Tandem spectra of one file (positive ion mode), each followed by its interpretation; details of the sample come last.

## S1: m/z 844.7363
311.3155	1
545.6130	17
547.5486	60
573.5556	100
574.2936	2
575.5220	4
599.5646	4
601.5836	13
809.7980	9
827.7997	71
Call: The ion is C53H98NO6+. This scan alone may not settle the call. It comes off at 1604 s.

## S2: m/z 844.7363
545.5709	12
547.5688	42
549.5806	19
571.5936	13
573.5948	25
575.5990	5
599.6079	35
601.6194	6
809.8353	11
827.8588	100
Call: Ion formula probably C53H98NO6+. It comes off at 1611 s.

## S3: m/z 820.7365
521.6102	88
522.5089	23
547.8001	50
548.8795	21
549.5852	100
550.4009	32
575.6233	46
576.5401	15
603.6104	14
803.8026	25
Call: The ion is C51H98NO6+. This scan alone may not settle the call. It comes off at 1630 s.

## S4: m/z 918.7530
311.2734	13	C23H35+
573.5236	96	C38H69O3+
597.5366	81	C44H69+
599.5167	28	C43H67O+
619.5590	9
621.5273	19
623.5303	15
647.5449	21	C40H73NO5+•
883.7991	8
901.7791	100
Call: Ion formula probably C59H100NO6+. Confidence 0.80. It comes off at 1591 s.

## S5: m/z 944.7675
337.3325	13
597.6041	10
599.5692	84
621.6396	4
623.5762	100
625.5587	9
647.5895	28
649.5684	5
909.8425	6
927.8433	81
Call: Ion formula probably C61H102NO6+. This scan alone may not settle the call. It comes off at 1593 s.

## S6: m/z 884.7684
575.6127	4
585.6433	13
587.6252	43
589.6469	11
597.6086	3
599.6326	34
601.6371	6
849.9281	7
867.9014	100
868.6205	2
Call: Ion formula probably C56H102NO6+. It comes off at 1627 s.

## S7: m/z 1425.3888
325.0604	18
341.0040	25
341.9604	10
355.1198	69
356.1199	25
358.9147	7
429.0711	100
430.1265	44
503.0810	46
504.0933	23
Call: Reads as siloxane background ion. This scan alone may not settle the call. Confidence 0.93. It comes off at 1603 s.

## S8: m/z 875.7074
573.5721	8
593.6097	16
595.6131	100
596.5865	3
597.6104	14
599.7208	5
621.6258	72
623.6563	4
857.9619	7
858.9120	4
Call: The ion is C55H96NaO6+. This scan alone may not settle the call. It comes off at 1612 s.

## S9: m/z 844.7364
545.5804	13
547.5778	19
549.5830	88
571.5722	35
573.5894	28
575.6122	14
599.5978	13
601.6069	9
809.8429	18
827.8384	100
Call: The ion is C53H98NO6+. This scan alone may not settle the call. It comes off at 1620 s.

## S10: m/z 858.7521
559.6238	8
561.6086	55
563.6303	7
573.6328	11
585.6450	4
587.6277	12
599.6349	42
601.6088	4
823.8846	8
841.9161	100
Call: Ion formula probably C54H100NO6+. This scan alone may not settle the call. Much of the strong signal is not assigned to this ion. It comes off at 1625 s.

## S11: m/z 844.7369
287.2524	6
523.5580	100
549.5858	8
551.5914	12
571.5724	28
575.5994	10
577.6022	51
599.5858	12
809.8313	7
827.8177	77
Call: Ion formula probably C53H98NO6+. It comes off at 1630 s.

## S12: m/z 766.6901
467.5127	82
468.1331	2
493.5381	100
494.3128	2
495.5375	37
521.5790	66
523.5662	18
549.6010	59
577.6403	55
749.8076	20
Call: The ion is C47H92NO6+. This scan alone may not settle the call. It comes off at 1598 s.

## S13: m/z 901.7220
95.0852	2	C7H11+
263.2367	3	C18H31O+
303.2293	2	C18H32NaO2+
599.5035	27	C39H67O4+
600.5071	9
619.4706	2
621.4850	37
622.4886	12
623.4989	2	C39H68NaO4+
901.7250	100	C57H98NaO6+ precursor
Call: Ion formula probably C57H98NaO6+. It comes off at 1614 s.

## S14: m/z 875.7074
575.5485	7
593.5136	13	C37H69O5+
595.5101	65	C40H67O3+
596.8738	5
597.5420	100	C37H73O5+
599.5444	7
619.5259	98	C37H72NaO5+
621.5178	16
857.8351	15
858.8447	8
Call: C55H96NaO6+; most likely C55H96O6 as [M+Na]+. No structure assigned. Likely class: Glycerolipids. This scan alone may not settle the call. Confidence 0.91. It comes off at 1623 s.

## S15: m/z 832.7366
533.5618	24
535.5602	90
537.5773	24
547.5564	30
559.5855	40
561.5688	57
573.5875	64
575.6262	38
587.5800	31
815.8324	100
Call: Ion formula probably C52H98NO6+. It comes off at 1625 s.

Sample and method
Instrument: LTQ Velos ETD
Run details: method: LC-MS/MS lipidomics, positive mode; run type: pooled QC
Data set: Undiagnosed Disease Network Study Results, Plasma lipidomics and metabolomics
